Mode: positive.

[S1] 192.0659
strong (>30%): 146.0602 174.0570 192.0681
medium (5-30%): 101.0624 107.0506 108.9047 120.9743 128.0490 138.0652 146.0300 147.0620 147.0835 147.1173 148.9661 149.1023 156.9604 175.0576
Ion C10H10NO3+, likely [M+H]+ of C10H9NO3; structure open. A better scan would help confirm this. Observed at 2.4 min.
Ranked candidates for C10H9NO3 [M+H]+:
- (2-oxo-2,3-dihydro-1H-indol-3-yl)acetic acid, O=C(O)CC1C(O)=Nc2ccccc21: 14%
- 3-oxo-2,4-dihydro-1H-quinoline-4-carboxylic acid, O=C(O)C1C(=O)CNc2ccccc21: 4%
- not listed: 82%
Annotated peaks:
- 107.0506: C7H7O+ (C3H3NO2 lost)
- 128.0490: C9H6N+ (CH2O2 + H2O lost)
- 146.0602: C9H8NO+ (CH2O2 lost)
- 174.0570: C10H8NO2+ (H2O lost)

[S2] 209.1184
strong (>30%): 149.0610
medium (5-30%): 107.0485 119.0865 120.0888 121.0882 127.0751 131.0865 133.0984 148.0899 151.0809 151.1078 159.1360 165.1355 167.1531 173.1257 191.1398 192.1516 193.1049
Tentative composition C12H17O3+. A better scan would help confirm this. Observed at 2.6 min.

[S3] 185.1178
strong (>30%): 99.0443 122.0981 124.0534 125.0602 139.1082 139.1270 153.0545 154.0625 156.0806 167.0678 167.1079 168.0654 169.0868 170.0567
Tentative composition C10H17O3+. Observed at 2.6 min.

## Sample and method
Study organism: Homo sapiens
Instrument: maXis
This injection: time: Week 11; material: shirt swab; method: reverse phase C18, positive ESI, Maxis Impact II
Dataset: Lululemon clothes study
Keywords: clothes, beauty
